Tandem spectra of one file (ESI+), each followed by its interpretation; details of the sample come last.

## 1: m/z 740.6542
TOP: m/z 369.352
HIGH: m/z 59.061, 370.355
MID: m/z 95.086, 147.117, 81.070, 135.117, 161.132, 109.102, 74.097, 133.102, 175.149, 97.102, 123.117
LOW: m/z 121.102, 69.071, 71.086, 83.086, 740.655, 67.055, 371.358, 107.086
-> A weak lead: CE 21:2;O2, C48H82O4, [M+NH4]+. Elutes at 12.2 min.
Assigned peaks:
- 67.055 C5H7+
- 69.071 C5H9+
- 71.086 C5H11+
- 81.070 C6H9+
- 83.086 C6H11+
- 95.086 C7H11+
- 97.102 C7H13+
- 107.086 C8H11+
- 109.102 C8H13+
- 121.102 C9H13+
- 123.117 C9H15+
- 133.102 C10H13+
- 135.117 C10H15+
- 147.117 C11H15+
- 161.132 C12H17+
- 175.149 C13H19+
- 369.352 C27H45+
- 740.655 C48H86NO4+ precursor

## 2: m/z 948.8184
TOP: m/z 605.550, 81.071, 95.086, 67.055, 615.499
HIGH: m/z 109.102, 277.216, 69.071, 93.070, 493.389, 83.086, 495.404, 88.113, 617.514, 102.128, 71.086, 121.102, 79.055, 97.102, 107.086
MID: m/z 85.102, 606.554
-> Ion formula probably C58H110NO8+. Elutes at 12.3 min.
Assigned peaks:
- 67.055 C5H7+
- 69.071 C5H9+
- 71.086 C5H11+
- 79.055 C6H7+
- 81.071 C6H9+
- 83.086 C6H11+
- 85.102 C6H13+
- 93.070 C7H9+
- 95.086 C7H11+
- 97.102 C7H13+
- 107.086 C8H11+
- 109.102 C8H13+
- 121.102 C9H13+
- 277.216 C18H29O2+
- 493.389 C30H53O5+
- 495.404 C30H55O5+
- 605.550 C39H73O4+
- 617.514 C39H69O5+

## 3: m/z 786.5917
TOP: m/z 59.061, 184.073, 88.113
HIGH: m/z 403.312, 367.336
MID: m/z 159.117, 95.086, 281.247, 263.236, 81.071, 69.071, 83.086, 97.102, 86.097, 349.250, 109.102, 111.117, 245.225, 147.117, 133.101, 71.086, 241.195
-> By mass alone: 159.117 C12H15+, 147.117 C11H15+, 133.101 C10H13+, 111.117 C8H15+, 109.102 C8H13+, 97.102 C7H13+, 95.086 C7H11+, 88.113 C5H14N+, 86.097 C5H12N+, 83.086 C6H11+, 81.071 C6H9+, 71.086 C5H11+, 69.071 C5H9+, 59.061 C2H7N2+. No confident formula. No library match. Elutes at 12.2 min.

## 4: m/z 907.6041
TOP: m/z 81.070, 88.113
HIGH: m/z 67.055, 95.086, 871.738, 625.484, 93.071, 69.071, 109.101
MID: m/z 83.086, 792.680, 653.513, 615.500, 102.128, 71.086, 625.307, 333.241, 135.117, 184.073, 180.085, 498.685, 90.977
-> By mass alone: 135.117 C10H15+, 109.101 C8H13+, 102.128 C6H16N+, 95.086 C7H11+, 93.071 C7H9+, 88.113 C5H14N+, 83.086 C6H11+, 81.070 C6H9+, 71.086 C5H11+, 69.071 C5H9+, 67.055 C5H7+. No confident formula. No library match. Elutes at 12.2 min.

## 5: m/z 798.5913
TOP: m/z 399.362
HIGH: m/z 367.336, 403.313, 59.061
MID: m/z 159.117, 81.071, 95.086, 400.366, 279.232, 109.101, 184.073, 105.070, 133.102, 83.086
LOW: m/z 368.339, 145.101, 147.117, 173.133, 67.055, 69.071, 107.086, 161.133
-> By mass alone: 173.133 C13H17+, 161.133 C12H17+, 159.117 C12H15+, 147.117 C11H15+, 145.101 C11H13+, 133.102 C10H13+, 109.101 C8H13+, 107.086 C8H11+, 105.070 C8H9+, 95.086 C7H11+, 83.086 C6H11+, 81.071 C6H9+, 69.071 C5H9+, 67.055 C5H7+, 59.061 C2H7N2+. No confident formula. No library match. Elutes at 12.4 min.

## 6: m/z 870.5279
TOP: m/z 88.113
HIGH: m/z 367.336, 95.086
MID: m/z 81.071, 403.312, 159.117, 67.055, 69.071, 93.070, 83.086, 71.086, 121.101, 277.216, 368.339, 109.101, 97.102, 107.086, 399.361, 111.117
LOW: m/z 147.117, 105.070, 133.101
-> By mass alone: 159.117 C12H15+, 147.117 C11H15+, 133.101 C10H13+, 121.101 C9H13+, 111.117 C8H15+, 109.101 C8H13+, 107.086 C8H11+, 105.070 C8H9+, 97.102 C7H13+, 95.086 C7H11+, 93.070 C7H9+, 88.113 C5H14N+, 83.086 C6H11+, 81.071 C6H9+, 71.086 C5H11+, 69.071 C5H9+, 67.055 C5H7+. No confident formula. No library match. Elutes at 12.3 min.

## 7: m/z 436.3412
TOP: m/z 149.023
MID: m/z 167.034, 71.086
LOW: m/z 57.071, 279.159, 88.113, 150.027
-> Likely formula C26H42O4 ([M+NH4]+, ion C26H46NO4+). Elutes at 12.3 min.
Possible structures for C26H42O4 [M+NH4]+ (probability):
- 0.11 Dinonyl phthalate, CCCCCCCCCOC(=O)c1ccccc1C(=O)OCCCCCCCCC
- 0.05 Octyl decyl phthalate, CCCCCCCCCCOC(=O)c1ccccc1C(=O)OCCCCCCCC
- 0.04 1-O-heptyl 2-O-undecyl benzene-1,2-dicarboxylate, CCCCCCCCCCCOC(=O)c1ccccc1C(=O)OCCCCCCC
- 0.03 bis(2-ethylheptyl) benzene-1,2-dicarboxylate, CCCCCC(CC)COC(=O)c1ccccc1C(=O)OCC(CC)CCCCC
- 0.77 not listed
Assigned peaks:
- 57.071 C4H9+
- 71.086 C5H11+
- 149.023 C8H5O3+
- 167.034 C8H7O4+
- 279.159 C16H23O4+

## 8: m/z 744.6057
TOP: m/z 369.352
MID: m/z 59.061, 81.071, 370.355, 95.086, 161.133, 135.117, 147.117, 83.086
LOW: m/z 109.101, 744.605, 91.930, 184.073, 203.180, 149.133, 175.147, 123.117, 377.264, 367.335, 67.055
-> By mass alone: 161.133 C12H17+, 147.117 C11H15+, 135.117 C10H15+, 109.101 C8H13+, 95.086 C7H11+, 83.086 C6H11+, 81.071 C6H9+, 59.061 C2H7N2+. No confident formula. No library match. Elutes at 12.2 min.

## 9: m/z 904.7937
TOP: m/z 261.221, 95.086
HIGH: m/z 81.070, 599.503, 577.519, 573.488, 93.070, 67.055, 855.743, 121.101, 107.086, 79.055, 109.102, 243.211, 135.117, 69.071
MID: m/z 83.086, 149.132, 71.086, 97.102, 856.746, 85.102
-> Likely formula C56H102O7 ([M+NH4]+, ion C56H106NO7+). Elutes at 12.5 min.
Assigned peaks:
- 67.055 C5H7+
- 69.071 C5H9+
- 71.086 C5H11+
- 79.055 C6H7+
- 81.070 C6H9+
- 83.086 C6H11+
- 85.102 C6H13+
- 93.070 C7H9+
- 95.086 C7H11+
- 97.102 C7H13+
- 107.086 C8H11+
- 109.102 C8H13+
- 121.101 C9H13+
- 135.117 C10H15+
- 149.132 C11H17+
- 243.211 C18H27+
- 261.221 C18H29O+
- 573.488 C37H65O4+
- 577.519 C37H69O4+
- 855.743 C55H99O6+ (loss of CH7NO)

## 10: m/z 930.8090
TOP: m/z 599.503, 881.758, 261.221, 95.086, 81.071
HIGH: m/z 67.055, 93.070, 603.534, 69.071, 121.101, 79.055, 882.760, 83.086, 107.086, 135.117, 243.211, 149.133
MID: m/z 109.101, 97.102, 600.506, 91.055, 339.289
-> Ion formula probably C58H108NO7+. Elutes at 12.5 min.
Assigned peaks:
- 67.055 C5H7+
- 69.071 C5H9+
- 79.055 C6H7+
- 81.071 C6H9+
- 83.086 C6H11+
- 91.055 C7H7+
- 93.070 C7H9+
- 95.086 C7H11+
- 97.102 C7H13+
- 107.086 C8H11+
- 109.101 C8H13+
- 121.101 C9H13+
- 135.117 C10H15+
- 149.133 C11H17+
- 243.211 C18H27+
- 261.221 C18H29O+
- 339.289 C21H39O3+
- 599.503 C39H67O4+
- 603.534 C39H71O4+
- 881.758 C57H101O6+ (loss of CH7NO)

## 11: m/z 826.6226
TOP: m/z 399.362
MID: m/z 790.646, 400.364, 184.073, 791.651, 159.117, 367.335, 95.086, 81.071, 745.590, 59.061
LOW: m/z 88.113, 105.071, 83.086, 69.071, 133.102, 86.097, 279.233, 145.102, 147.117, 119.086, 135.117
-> By mass alone: 159.117 C12H15+, 147.117 C11H15+, 145.102 C11H13+, 133.102 C10H13+, 105.071 C8H9+, 95.086 C7H11+, 88.113 C5H14N+, 86.097 C5H12N+, 83.086 C6H11+, 81.071 C6H9+, 69.071 C5H9+, 59.061 C2H7N2+. No confident formula. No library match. Elutes at 12.4 min.

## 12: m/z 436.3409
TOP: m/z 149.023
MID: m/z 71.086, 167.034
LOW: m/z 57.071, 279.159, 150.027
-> Likely formula C26H42O4 ([M+NH4]+, ion C26H46NO4+). Class: Benzene and substituted derivatives. Elutes at 12.6 min.
Possible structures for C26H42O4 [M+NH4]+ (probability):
- 0.11 Dinonyl phthalate, CCCCCCCCCOC(=O)c1ccccc1C(=O)OCCCCCCCCC
- 0.05 Octyl decyl phthalate, CCCCCCCCCCOC(=O)c1ccccc1C(=O)OCCCCCCCC
- 0.04 1-O-heptyl 2-O-undecyl benzene-1,2-dicarboxylate, CCCCCCCCCCCOC(=O)c1ccccc1C(=O)OCCCCCCC
- 0.03 bis(2-ethylheptyl) benzene-1,2-dicarboxylate, CCCCCC(CC)COC(=O)c1ccccc1C(=O)OCC(CC)CCCCC
- 0.77 not listed
Assigned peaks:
- 57.071 C4H9+
- 71.086 C5H11+
- 149.023 C8H5O3+
- 167.034 C8H7O4+
- 279.159 C16H23O4+

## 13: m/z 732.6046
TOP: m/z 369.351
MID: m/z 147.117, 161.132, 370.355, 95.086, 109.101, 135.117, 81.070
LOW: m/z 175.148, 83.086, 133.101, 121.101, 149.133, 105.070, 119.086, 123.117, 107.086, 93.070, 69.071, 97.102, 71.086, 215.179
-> By mass alone: 161.132 C12H17+, 149.133 C11H17+, 147.117 C11H15+, 135.117 C10H15+, 133.101 C10H13+, 123.117 C9H15+, 121.101 C9H13+, 119.086 C9H11+, 109.101 C8H13+, 107.086 C8H11+, 105.070 C8H9+, 97.102 C7H13+, 95.086 C7H11+, 93.070 C7H9+, 83.086 C6H11+, 81.070 C6H9+, 71.086 C5H11+, 69.071 C5H9+. No confident formula. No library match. Elutes at 12.4 min.

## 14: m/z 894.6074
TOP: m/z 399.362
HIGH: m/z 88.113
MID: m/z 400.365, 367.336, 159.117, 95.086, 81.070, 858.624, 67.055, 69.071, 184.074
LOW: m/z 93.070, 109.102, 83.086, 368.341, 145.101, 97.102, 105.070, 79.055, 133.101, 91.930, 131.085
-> By mass alone: 159.117 C12H15+, 145.101 C11H13+, 133.101 C10H13+, 109.102 C8H13+, 105.070 C8H9+, 97.102 C7H13+, 95.086 C7H11+, 93.070 C7H9+, 88.113 C5H14N+, 83.086 C6H11+, 81.070 C6H9+, 79.055 C6H7+, 69.071 C5H9+, 67.055 C5H7+. No confident formula. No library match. Elutes at 12.2 min.

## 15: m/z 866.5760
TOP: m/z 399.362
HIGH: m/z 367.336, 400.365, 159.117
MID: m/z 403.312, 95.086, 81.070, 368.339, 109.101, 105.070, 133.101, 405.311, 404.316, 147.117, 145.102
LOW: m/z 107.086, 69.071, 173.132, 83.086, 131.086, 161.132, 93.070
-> By mass alone: 159.117 C12H15+, 147.117 C11H15+, 145.102 C11H13+, 133.101 C10H13+, 131.086 C10H11+, 109.101 C8H13+, 107.086 C8H11+, 105.070 C8H9+, 95.086 C7H11+, 93.070 C7H9+, 83.086 C6H11+, 81.070 C6H9+, 69.071 C5H9+. No confident formula. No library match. Elutes at 12.2 min.

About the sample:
Species: Homo sapiens
Preparation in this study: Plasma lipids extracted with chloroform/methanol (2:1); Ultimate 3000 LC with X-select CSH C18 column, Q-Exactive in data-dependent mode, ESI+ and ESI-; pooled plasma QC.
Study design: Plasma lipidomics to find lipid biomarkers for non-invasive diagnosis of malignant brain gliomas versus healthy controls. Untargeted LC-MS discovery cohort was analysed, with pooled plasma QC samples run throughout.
Extract: chloroform/methanol (2:1)
Material: plasma
Title: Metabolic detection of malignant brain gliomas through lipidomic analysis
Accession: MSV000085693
